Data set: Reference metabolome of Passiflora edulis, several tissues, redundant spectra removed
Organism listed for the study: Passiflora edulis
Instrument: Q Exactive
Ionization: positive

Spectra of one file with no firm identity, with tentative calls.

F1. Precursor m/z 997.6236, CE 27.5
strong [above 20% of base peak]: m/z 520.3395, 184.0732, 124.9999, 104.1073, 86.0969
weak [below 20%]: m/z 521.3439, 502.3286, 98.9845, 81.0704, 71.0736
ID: By mass alone: 104.1073 C5H14NO+, 86.0969 C5H12N+.

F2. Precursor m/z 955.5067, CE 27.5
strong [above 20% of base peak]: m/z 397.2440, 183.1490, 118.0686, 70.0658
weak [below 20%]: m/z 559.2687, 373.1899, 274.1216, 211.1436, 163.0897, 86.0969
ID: By mass alone: 86.0969 C5H12N+.

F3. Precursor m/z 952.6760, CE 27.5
strong [above 20% of base peak]: m/z 177.1120 [C8H17O4+], 133.0859 [C6H13O3+], 89.0602 [C4H9O2+], 87.0446 [C4H7O2+], 85.1017 [C6H13+], 71.0862 [C5H11+]
weak [below 20%]: m/z 199.2059 [C13H27O+], 141.1637 [C10H21+], 131.0703 [C6H11O3+], 99.1172 [C7H15+]
ID: Tentatively CCCCCCCCCCCCOCCOCCOCCOCCOCCOCCOCCOCCOCCOCCOCCOCCOCCOCCOCCOCCOCCO or a related isomer (C46H94O18, [M+NH4]+). (p = 0.53).
Chance of each structure for C46H94O18 [M+NH4]+: CCCCCCCCCCCCOCCOCCOCCOCCOCCOCCOCCOCCOCCOCCOCCOCCOCCOCCOCCOCCOCCO: 0.53; something else: 0.47

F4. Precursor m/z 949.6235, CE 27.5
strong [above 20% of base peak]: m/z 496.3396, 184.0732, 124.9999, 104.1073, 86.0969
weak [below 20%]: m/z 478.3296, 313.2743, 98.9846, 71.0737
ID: By mass alone: 104.1073 C5H14NO+, 86.0969 C5H12N+.

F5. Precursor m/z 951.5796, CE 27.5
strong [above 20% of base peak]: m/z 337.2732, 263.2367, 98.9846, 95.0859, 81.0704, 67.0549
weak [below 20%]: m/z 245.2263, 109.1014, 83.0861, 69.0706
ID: By mass alone: 109.1014 C8H13+, 95.0859 C7H11+, 83.0861 C6H11+, 81.0704 C6H9+.

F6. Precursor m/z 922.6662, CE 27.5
strong [above 20% of base peak]: m/z 177.1121 [C8H17O4+], 133.0859 [C6H13O3+], 89.0602 [C4H9O2+], 87.0445 [C4H7O2+], 85.1017 [C6H13+], 71.0862 [C5H11+]
weak [below 20%]: m/z 213.2210 [C14H29O+], 155.1794 [C11H23+], 131.0703 [C6H11O3+], 99.1172 [C7H15+]
ID: C45H96NO17+; most likely C45H92O17 as [M+NH4]+. No structure assigned. (p = 0.83).
Chance of each structure for C45H92O17 [M+NH4]+: CCCCCCCCCCCCCOCCOCCOCCOCCOCCOCCOCCOCCOCCOCCOCCOCCOCCOCCOCCOCCO: 0.41; CC(C)CCCCCCCCCCOCCOCCOCCOCCOCCOCCOCCOCCOCCOCCOCCOCCOCCOCCOCCOCCO: 0.03; something else: 0.56

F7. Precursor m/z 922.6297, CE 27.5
strong [above 20% of base peak]: m/z 227.2002 [C14H27O2+]
weak [below 20%]: m/z 271.2263, 177.1120 [C8H17O4+], 133.0859 [C6H13O3+], 95.0859, 89.0602 [C4H9O2+], 87.0446 [C4H7O2+], 73.0292, 71.0862
ID: Tentatively CCCCCCCCCCCC(=O)OCCOCCOCCOCCOCCOCCOCCOCCOCCOCCOCCOCCOCCOCCOCCOCCO or a related isomer (C44H88O18, [M+NH4]+). (p = 0.53).
Chance of each structure for C44H88O18 [M+NH4]+: CCCCCCCCCCCC(=O)OCCOCCOCCOCCOCCOCCOCCOCCOCCOCCOCCOCCOCCOCCOCCOCCO: 0.53; something else: 0.47

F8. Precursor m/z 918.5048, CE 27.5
strong [above 20% of base peak]: m/z 703.4035, 685.3934, 425.1801, 335.2575, 95.0859 [C7H11+], 93.0703 [C7H9+], 91.0547 [C7H7+], 81.0704 [C6H9+], 79.0548 [C6H7+], 67.0550 [C5H7+]
ID: C45H76NO18+; most likely C45H72O18 as [M+NH4]+. No structure assigned. (p = 0.78)

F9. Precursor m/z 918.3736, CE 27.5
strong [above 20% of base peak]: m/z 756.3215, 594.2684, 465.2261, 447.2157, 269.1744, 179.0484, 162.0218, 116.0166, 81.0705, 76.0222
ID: Losses from the precursor: C6H10O5 to 756.3215, C12H20O10 to 594.2684. By mass alone: 81.0705 C6H9+.

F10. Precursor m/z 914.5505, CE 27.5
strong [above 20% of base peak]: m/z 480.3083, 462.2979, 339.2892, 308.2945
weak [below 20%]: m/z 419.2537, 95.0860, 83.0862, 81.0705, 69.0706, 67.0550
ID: By mass alone: 95.0860 C7H11+, 83.0862 C6H11+.

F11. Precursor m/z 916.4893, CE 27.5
strong [above 20% of base peak]: m/z 701.3891, 683.3790, 423.1647 [C21H27O9+], 335.2579 [C21H35O3+], 95.0860 [C7H11+], 93.0704 [C7H9+], 91.0547 [C7H7+], 81.0705 [C6H9+], 79.0549 [C6H7+], 67.0550 [C5H7+]
ID: Best ion formula, uncertain: C45H74NO18+. (p = 0.56)

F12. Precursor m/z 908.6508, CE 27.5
strong [above 20% of base peak]: m/z 177.1120 [C8H17O4+], 133.0860 [C6H13O3+], 89.0602 [C4H9O2+], 87.0446 [C4H7O2+], 85.1018 [C6H13+], 71.0863 [C5H11+]
weak [below 20%]: m/z 199.2055 [C13H27O+], 141.1636 [C10H21+], 131.0705 [C6H11O3+], 117.0912 [C6H13O2+]
ID: Tentatively CCCCCCCCCCCCOCCOCCOCCOCCOCCOCCOCCOCCOCCOCCOCCOCCOCCOCCOCCOCCO or a related isomer (C44H90O17, [M+NH4]+). (p = 0.51).
Chance of each structure for C44H90O17 [M+NH4]+: CCCCCCCCCCCCOCCOCCOCCOCCOCCOCCOCCOCCOCCOCCOCCOCCOCCOCCOCCOCCO: 0.25; something else: 0.75

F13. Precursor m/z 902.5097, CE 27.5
strong [above 20% of base peak]: m/z 705.4202 [C39H61O11+], 687.4094, 529.3889 [C33H53O5+], 427.1962 [C21H31O9+], 335.2577, 95.0860 [C7H11+], 93.0704 [C7H9+], 81.0705 [C6H9+], 79.0549 [C6H7+], 67.0550 [C5H7+]
ID: C45H76NO17+; most likely C45H72O17 as [M+NH4]+. No structure assigned. (p = 0.85)

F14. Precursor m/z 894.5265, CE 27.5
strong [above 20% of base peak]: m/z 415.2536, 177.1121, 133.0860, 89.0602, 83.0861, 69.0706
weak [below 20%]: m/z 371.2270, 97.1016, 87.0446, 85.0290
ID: By mass alone: 133.0860 C6H13O3+, 97.1016 C7H13+, 89.0602 C4H9O2+, 87.0446 C4H7O2+, 85.0290 C4H5O2+, 83.0861 C6H11+.

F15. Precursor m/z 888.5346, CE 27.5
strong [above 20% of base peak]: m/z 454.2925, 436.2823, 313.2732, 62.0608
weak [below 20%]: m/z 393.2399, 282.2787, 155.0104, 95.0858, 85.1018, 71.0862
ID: By mass alone: 95.0858 C7H11+, 85.1018 C6H13+.

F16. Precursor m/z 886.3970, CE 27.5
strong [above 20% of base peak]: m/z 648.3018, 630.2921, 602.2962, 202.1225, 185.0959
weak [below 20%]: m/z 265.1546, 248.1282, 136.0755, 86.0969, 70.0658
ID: By mass alone: 136.0755 C8H10NO+, 86.0969 C5H12N+.

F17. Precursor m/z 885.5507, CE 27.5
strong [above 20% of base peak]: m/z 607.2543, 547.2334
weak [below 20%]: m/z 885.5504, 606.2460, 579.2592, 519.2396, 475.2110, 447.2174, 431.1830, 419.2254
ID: Best ion formula, uncertain: C55H73N4O6+.

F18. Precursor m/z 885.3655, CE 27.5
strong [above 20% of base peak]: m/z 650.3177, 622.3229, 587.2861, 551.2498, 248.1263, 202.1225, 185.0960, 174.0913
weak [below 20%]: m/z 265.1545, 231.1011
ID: By mass alone: 174.0913 C11H12NO+.

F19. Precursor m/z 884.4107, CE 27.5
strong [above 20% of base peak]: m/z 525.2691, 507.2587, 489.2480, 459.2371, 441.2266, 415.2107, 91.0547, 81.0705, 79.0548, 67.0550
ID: By mass alone: 91.0547 C7H7+, 81.0705 C6H9+, 79.0548 C6H7+.

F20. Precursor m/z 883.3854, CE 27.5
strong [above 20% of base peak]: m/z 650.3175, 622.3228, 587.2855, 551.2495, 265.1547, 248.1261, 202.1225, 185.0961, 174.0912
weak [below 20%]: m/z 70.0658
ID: By mass alone: 174.0912 C11H12NO+.

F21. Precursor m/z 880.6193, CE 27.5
strong [above 20% of base peak]: m/z 177.1121 [C8H17O4+], 133.0859 [C6H13O3+], 89.0602 [C4H9O2+], 87.0446 [C4H7O2+], 85.1018 [C6H13+], 71.0863 [C5H11+]
weak [below 20%]: m/z 131.0706 [C6H11O3+], 117.0910 [C6H13O2+], 103.0757 [C5H11O2+], 73.0655 [C4H9O+]
ID: C42H90NO17+; most likely C42H86O17 as [M+NH4]+. No structure assigned. (p = 0.77).
Chance of each structure for C42H86O17 [M+NH4]+: CCCCCCCCCCOCCOCCOCCOCCOCCOCCOCCOCCOCCOCCOCCOCCOCCOCCOCCOCCO: 0.47; something else: 0.53

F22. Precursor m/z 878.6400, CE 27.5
strong [above 20% of base peak]: m/z 199.2057 [C13H27O+], 133.0860 [C6H13O3+], 89.0602 [C4H9O2+], 85.1017 [C6H13+], 71.0862 [C5H11+]
weak [below 20%]: m/z 257.2470 [C16H33O2+], 177.1122 [C8H17O4+], 117.0911 [C6H13O2+], 99.1171 [C7H15+], 87.0446 [C4H7O2+]
ID: Tentatively CCCCCCCCCCCCCOCCOCCOCCOCCOCCOCCOCCOCCOCCOCCOCCOCCOCCOCCOCCO or a related isomer (C43H88O16, [M+NH4]+). (p = 0.51).
Chance of each structure for C43H88O16 [M+NH4]+: CCCCCCCCCCCCCOCCOCCOCCOCCOCCOCCOCCOCCOCCOCCOCCOCCOCCOCCOCCO: 0.14; something else: 0.86

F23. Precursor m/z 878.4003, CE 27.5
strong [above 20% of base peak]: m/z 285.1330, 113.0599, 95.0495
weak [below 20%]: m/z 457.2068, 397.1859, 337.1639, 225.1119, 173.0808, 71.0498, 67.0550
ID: By mass alone: 113.0599 C6H9O2+, 95.0495 C6H7O+.

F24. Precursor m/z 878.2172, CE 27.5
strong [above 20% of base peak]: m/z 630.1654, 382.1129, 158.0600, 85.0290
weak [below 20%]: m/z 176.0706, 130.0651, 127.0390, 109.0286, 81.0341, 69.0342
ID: By mass alone: 158.0600 C10H8NO+, 130.0651 C9H8N+, 127.0390 C6H7O3+, 109.0286 C6H5O2+, 85.0290 C4H5O2+, 81.0341 C5H5O+.

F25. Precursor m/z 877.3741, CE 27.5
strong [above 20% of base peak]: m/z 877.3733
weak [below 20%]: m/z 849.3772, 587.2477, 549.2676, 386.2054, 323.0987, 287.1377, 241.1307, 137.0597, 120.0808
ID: By mass alone: 120.0808 C8H10N+.

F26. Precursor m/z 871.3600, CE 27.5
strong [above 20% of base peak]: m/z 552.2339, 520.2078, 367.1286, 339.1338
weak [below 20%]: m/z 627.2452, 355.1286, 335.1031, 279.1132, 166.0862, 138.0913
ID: By mass alone: 138.0913 C8H12NO+.

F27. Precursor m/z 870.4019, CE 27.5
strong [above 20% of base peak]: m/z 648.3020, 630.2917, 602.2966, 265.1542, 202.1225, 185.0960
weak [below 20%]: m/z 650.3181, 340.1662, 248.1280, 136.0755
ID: By mass alone: 136.0755 C8H10NO+.

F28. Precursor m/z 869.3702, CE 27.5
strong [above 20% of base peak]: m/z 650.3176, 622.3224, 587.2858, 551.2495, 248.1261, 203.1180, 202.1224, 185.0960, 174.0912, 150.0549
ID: By mass alone: 174.0912 C11H12NO+, 150.0549 C8H8NO2+.

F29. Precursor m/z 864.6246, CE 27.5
strong [above 20% of base peak]: m/z 177.1121 [C8H17O4+], 133.0859 [C6H13O3+], 89.0602 [C4H9O2+], 87.0446 [C4H7O2+], 85.1017 [C6H13+], 71.0862 [C5H11+]
weak [below 20%]: m/z 199.2054 [C13H27O+], 141.1638 [C10H21+], 117.0912 [C6H13O2+], 99.1173 [C7H15+]
ID: C42H90NO16+; most likely C42H86O16 as [M+NH4]+. No structure assigned. Likely class: Organooxygen compounds. (p = 0.90).
Chance of each structure for C42H86O16 [M+NH4]+: CCCCCCCCCCCCOCCOCCOCCOCCOCCOCCOCCOCCOCCOCCOCCOCCOCCOCCOCCO: 0.30; something else: 0.70

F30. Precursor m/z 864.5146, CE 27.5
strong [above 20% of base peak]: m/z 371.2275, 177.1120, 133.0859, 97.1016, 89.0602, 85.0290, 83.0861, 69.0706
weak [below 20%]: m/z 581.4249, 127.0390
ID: By mass alone: 133.0859 C6H13O3+, 127.0390 C6H7O3+, 97.1016 C7H13+, 89.0602 C4H9O2+, 85.0290 C4H5O2+, 83.0861 C6H11+.

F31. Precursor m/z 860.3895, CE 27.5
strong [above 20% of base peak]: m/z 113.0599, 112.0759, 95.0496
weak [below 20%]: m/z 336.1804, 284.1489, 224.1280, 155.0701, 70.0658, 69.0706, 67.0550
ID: By mass alone: 113.0599 C6H9O2+, 112.0759 C6H10NO+, 95.0496 C6H7O+.

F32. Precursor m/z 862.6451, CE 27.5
strong [above 20% of base peak]: m/z 271.2631 [C17H35O2+], 213.2212 [C14H29O+], 133.0860 [C6H13O3+], 117.0913 [C6H13O2+], 99.1172 [C7H15+], 89.0603 [C4H9O2+], 85.1018 [C6H13+], 71.0863 [C5H11+]
weak [below 20%]: m/z 177.1124 [C8H17O4+], 155.1792 [C11H23+]
ID: C43H92NO15+; most likely C43H88O15 as [M+NH4]+. No structure assigned. (p = 0.75).
Chance of each structure for C43H88O15 [M+NH4]+: CCCCCCCCCCCCOCC(C)OCC(C)OCC(C)OCCOCCOCCOCCOCCOCCOCCOCCOCCOCCOCCO (in silico): 0.15; something else: 0.85

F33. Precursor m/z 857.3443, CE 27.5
strong [above 20% of base peak]: m/z 373.1391 [C19H21N2O6+], 313.1180 [C17H17N2O4+]
weak [below 20%]: m/z 341.1130 [C18H17N2O5+], 295.1075 [C17H15N2O3+], 267.1127 [C16H15N2O2+], 253.0969 [C15H13N2O2+], 239.1177 [C15H15N2O+], 225.1020 [C14H13N2O+], 211.0863 [C13H11N2O+], 168.0655 [C8H10NO3+]
ID: Best ion formula, uncertain: C41H53N4O16+. (p = 0.67)

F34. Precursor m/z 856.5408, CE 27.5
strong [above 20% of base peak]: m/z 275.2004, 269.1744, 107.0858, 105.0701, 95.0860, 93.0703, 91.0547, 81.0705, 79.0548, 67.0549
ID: By mass alone: 107.0858 C8H11+, 105.0701 C8H9+, 95.0860 C7H11+, 93.0703 C7H9+, 91.0547 C7H7+, 81.0705 C6H9+, 79.0548 C6H7+.
